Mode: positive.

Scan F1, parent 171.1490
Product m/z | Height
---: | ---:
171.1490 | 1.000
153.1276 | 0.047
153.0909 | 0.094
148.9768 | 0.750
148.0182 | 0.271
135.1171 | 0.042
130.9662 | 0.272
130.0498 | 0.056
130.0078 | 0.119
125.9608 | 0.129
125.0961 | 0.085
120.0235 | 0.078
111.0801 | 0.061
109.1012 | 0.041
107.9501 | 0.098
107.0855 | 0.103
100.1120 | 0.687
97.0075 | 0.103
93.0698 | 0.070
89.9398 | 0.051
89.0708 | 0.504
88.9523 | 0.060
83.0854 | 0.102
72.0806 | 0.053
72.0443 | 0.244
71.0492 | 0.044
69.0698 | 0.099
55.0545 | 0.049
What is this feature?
Tentative composition C9H19N2O+. Observed at 15 s.

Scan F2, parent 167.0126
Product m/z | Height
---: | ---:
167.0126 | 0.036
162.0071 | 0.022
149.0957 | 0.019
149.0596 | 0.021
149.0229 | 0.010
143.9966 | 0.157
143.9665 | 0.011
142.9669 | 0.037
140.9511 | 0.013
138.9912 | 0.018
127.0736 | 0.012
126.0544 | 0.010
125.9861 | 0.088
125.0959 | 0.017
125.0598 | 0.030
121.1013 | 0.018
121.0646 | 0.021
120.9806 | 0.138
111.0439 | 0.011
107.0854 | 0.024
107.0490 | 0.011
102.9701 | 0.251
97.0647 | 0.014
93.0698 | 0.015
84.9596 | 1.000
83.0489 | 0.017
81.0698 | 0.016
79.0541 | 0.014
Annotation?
Likely inorganic or metal-containing ion. Estimated probability 0.80. Observed at 15 s.

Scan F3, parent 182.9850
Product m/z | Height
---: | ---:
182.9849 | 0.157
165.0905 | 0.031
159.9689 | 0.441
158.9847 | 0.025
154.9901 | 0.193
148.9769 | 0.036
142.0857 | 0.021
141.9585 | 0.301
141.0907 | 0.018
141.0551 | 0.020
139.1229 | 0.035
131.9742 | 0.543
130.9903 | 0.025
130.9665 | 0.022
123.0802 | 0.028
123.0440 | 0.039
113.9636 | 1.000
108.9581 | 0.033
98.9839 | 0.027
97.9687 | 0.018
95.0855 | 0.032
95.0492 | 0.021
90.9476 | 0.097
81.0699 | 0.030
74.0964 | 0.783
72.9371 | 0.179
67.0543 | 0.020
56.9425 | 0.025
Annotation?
Likely inorganic or metal-containing ion. Estimated probability 0.80. Observed at 15 s.

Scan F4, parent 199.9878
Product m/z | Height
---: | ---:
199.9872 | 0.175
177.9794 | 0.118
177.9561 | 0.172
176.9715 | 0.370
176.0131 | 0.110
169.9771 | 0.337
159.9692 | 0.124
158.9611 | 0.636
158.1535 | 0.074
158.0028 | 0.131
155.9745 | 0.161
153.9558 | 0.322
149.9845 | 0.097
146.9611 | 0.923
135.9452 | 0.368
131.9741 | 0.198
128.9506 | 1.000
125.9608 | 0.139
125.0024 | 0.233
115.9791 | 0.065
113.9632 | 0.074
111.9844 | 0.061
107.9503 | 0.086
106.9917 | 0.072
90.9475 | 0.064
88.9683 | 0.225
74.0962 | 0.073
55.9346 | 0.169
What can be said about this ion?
Likely inorganic or metal-containing ion. Estimated probability 0.80. Observed at 17 s.

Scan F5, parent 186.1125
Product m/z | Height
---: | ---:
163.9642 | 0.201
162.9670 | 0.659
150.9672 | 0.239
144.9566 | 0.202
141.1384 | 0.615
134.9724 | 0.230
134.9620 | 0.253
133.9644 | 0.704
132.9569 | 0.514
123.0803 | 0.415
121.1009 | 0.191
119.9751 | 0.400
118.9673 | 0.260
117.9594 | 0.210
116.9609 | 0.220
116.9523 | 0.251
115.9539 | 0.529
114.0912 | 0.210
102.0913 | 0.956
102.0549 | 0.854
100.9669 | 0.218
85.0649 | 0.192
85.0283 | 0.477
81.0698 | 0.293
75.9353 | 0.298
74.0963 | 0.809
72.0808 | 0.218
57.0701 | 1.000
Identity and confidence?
Ion C9H16NO3+, likely [M+H]+ of C9H15NO3; structure open. Observed at 17 s.

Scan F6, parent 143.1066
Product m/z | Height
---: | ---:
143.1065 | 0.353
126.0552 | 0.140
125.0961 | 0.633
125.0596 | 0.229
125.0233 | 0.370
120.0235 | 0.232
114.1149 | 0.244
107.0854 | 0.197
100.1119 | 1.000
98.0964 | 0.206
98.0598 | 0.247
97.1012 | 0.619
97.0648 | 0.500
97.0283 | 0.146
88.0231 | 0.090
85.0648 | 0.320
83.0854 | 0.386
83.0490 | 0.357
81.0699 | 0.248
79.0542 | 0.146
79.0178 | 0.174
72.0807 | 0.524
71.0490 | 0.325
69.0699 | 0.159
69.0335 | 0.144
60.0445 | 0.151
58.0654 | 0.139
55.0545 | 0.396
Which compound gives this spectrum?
The ion is C8H15O2+. Estimated probability 1.00. Observed at 20 s.
Candidates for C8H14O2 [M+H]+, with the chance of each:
  CCCC1CCCC(=O)O1 0.25
  3-Hexenyl acetate, CCC=CCCOC(C)=O 0.16
  ethyl 2-hexenoate, CCCC=CC(=O)OCC 0.10
  4-hydroxy-2-octenal, CCCCC(O)C=CC=O 0.06
  gamma-Octanolactone, CCCCC1CCC(=O)O1 0.05
  something else 0.38
Assigned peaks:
  m/z 55.0545 C4H7+
  m/z 69.0335 C4H5O+
  m/z 69.0699 C5H9+
  m/z 71.0490 C4H7O+
  m/z 79.0542 C6H7+
  m/z 81.0699 C6H9+
  m/z 83.0490 C5H7O+
  m/z 83.0854 C6H11+
  m/z 85.0648 C5H9O+
  m/z 97.0648 C6H9O+
  m/z 97.1012 C7H13+
  m/z 107.0854 C8H11+
  m/z 125.0961 C8H13O+
  m/z 143.1065 C8H15O2+ (precursor)

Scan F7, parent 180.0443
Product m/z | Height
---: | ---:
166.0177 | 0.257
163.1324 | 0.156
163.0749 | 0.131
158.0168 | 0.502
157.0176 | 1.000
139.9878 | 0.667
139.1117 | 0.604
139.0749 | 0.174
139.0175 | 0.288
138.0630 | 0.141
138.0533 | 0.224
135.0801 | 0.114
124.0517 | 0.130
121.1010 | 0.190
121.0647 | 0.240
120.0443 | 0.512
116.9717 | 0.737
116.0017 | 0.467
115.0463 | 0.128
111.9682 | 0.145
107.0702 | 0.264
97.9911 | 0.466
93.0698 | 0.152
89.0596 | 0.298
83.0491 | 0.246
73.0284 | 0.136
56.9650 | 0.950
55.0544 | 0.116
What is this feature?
By mass alone: 107.0702 C4H11O3+, 89.0596 C4H9O2+, 73.0284 C3H5O2+, 55.0544 C4H7+. Possible markers: 89.0596 (polyethylene glycol unit). Formula: undetermined. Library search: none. Observed at 22 s.

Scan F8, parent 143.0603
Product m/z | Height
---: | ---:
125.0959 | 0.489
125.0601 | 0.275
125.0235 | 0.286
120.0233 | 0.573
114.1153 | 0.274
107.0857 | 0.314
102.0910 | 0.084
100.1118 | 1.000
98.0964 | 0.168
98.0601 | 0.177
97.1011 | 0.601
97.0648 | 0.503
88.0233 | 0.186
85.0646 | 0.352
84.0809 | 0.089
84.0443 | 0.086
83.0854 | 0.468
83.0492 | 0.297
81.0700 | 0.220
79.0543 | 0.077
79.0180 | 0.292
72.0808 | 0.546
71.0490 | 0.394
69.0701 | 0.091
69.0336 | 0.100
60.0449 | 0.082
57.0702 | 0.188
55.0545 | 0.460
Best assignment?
Tentative composition C9H7N2+. Another ion of the same compound would help confirm this. Some main peaks are unassigned, so the spectrum may be mixed. Observed at 22 s.

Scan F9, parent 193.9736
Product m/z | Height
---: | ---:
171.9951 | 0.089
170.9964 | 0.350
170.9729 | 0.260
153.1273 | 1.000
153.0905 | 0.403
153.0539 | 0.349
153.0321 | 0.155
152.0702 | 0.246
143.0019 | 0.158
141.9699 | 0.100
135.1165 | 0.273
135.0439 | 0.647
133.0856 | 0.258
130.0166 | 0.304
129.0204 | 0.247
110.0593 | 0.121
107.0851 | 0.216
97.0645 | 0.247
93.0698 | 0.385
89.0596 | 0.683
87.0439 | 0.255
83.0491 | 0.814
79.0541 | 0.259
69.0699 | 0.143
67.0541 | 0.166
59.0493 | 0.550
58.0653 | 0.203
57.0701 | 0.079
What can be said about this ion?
Formula: undetermined. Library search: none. Observed at 22 s.

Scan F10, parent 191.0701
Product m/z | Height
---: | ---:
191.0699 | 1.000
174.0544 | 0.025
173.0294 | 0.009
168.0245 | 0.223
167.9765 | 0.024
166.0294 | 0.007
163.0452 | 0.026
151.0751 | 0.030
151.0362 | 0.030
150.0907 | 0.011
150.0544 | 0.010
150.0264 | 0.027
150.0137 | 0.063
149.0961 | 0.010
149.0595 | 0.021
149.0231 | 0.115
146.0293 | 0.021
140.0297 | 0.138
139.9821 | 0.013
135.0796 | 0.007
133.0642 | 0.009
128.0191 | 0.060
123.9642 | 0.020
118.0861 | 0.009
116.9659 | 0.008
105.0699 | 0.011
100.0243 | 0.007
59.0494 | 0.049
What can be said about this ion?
Tentative composition C11H11O3+. A better scan would help confirm this. Observed at 29 s.

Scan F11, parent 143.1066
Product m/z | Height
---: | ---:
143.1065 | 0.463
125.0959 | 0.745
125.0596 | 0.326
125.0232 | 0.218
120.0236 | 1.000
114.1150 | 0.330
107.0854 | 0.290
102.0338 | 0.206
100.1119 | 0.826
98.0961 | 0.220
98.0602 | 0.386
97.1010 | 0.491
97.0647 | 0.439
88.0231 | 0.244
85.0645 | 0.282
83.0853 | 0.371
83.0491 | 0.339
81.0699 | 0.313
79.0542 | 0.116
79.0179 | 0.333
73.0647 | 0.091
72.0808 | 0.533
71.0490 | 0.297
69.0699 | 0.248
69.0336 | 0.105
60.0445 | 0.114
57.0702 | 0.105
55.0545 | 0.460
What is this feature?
The ion is C8H15O2+. Observed at 31 s.

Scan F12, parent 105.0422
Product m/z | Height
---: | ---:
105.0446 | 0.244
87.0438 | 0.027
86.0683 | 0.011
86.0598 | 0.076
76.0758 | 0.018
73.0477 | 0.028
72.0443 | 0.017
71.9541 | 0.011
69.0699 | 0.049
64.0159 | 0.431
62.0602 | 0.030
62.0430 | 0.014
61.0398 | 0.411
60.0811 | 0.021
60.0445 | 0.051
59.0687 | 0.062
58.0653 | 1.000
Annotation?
By mass alone: 60.0445 C2H6NO+. Formula: undetermined. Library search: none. Observed at 33 s.

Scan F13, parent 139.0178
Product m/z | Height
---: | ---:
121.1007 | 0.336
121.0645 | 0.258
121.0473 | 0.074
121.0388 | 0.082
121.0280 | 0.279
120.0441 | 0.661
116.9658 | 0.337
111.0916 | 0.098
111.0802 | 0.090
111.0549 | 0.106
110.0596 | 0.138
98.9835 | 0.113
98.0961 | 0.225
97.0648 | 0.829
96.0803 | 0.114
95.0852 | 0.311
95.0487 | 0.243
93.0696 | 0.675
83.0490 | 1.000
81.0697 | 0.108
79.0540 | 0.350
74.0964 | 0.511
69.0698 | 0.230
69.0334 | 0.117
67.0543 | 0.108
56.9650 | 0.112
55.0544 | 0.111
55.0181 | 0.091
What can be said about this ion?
By mass alone: 55.0544 C4H7+. Formula: undetermined. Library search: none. Observed at 34 s.

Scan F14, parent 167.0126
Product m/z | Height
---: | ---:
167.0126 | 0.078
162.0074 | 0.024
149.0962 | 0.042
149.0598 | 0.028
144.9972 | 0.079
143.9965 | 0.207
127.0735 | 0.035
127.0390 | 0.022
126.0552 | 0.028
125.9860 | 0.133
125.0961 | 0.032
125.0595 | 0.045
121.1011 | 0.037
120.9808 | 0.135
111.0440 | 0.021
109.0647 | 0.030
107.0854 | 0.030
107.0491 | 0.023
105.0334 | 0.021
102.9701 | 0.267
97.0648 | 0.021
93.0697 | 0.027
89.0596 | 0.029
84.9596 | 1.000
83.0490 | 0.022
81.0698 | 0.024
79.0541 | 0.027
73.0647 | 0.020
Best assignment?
Likely inorganic or metal-containing ion. Estimated probability 0.80. Observed at 36 s.

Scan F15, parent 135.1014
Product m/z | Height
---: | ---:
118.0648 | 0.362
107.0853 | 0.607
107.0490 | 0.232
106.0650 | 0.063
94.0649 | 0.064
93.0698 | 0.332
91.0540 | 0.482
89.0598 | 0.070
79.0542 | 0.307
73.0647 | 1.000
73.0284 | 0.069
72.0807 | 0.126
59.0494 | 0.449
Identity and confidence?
Ion C6H15O3+, likely [M+H]+ of C6H14O3; structure open. Observed at 38 s.

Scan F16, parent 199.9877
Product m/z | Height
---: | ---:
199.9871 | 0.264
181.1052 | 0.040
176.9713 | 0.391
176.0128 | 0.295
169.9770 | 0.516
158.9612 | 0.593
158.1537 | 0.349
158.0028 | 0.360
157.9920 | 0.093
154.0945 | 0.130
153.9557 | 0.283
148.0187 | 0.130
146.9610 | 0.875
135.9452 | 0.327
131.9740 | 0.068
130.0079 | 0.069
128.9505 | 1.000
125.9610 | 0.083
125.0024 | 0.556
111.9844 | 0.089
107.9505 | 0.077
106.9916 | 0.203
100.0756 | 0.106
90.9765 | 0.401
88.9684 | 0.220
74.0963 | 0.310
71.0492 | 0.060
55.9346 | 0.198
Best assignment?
Likely inorganic or metal-containing ion. Estimated probability 0.80. Observed at 40 s.

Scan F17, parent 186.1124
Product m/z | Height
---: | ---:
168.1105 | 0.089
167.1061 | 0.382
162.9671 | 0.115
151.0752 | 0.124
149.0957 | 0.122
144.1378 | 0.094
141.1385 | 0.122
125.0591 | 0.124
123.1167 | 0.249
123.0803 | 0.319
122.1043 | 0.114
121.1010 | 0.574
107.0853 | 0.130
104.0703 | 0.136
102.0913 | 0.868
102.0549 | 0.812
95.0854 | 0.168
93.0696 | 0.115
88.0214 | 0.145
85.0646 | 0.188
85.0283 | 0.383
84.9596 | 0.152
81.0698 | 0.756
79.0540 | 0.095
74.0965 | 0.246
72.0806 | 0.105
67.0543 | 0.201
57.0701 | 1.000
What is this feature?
Ion C9H16NO3+, likely [M+H]+ of C9H15NO3; structure open. Estimated probability 0.80. Observed at 40 s.
Candidates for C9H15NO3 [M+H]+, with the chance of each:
  CC(=O)CC(=O)NC(=O)CC(C)C (in silico) 0.07
  2-methyl-N-(3-oxobutanoyl)butanamide, CCC(C)C(=O)NC(=O)CC(C)=O 0.06
  N-(3-oxobutanoyl)pentanamide, CCCCC(=O)NC(=O)CC(C)=O 0.04
  something else 0.83
Assigned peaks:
  m/z 57.0701 C4H9+
  m/z 67.0543 C5H7+
  m/z 72.0806 C4H10N+
  m/z 74.0965 C4H12N+
  m/z 79.0540 C6H7+
  m/z 81.0698 C6H9+
  m/z 85.0283 C4H5O2+
  m/z 85.0646 C5H9O+
  m/z 93.0696 C7H9+
  m/z 95.0854 C7H11+
  m/z 102.0549 C4H8NO2+
  m/z 102.0913 C5H12NO+
  m/z 104.0703 C4H10NO2+
  m/z 107.0853 C8H11+
  m/z 123.0803 C8H11O+
  m/z 125.0591 C7H9O2+
  m/z 151.0752 C9H11O2+

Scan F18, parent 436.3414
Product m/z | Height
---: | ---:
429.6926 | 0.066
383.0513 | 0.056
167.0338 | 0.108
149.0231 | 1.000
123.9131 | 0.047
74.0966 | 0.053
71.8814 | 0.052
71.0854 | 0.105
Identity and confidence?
Ion C26H46NO4+, likely [M+NH4]+ of C26H42O4; structure open. Class: Benzene and substituted derivatives. Estimated probability 0.92. Observed at 41 s.
Candidates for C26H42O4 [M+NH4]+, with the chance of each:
  Dinonyl phthalate, CCCCCCCCCOC(=O)c1ccccc1C(=O)OCCCCCCCCC 0.11
  Octyl decyl phthalate, CCCCCCCCCCOC(=O)c1ccccc1C(=O)OCCCCCCCC 0.05
  1-O-heptyl 2-O-undecyl benzene-1,2-dicarboxylate, CCCCCCCCCCCOC(=O)c1ccccc1C(=O)OCCCCCCC 0.04
  bis(2-ethylheptyl) benzene-1,2-dicarboxylate, CCCCCC(CC)COC(=O)c1ccccc1C(=O)OCC(CC)CCCCC 0.03
  something else 0.77
Assigned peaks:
  m/z 71.0854 C5H11+
  m/z 149.0231 C8H5O3+
  m/z 167.0338 C8H7O4+

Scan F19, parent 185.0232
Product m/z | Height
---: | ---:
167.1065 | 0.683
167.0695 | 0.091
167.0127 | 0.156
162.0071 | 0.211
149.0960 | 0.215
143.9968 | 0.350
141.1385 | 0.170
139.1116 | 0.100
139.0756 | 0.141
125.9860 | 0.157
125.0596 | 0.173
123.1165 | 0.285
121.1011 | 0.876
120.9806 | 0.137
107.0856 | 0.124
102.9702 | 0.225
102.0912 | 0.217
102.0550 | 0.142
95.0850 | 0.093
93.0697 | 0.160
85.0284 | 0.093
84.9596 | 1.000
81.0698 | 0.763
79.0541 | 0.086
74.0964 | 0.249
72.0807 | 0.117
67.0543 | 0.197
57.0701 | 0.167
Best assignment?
Tentative composition C11H5O3+. Possibly formed in the source. Some main peaks are unassigned, so the spectrum may be mixed. Observed at 41 s.

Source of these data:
Acquired on: Q Exactive
Method: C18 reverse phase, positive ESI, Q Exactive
Run type: blank
Dataset: Chemical and Genetic Fungal Diversity
Repository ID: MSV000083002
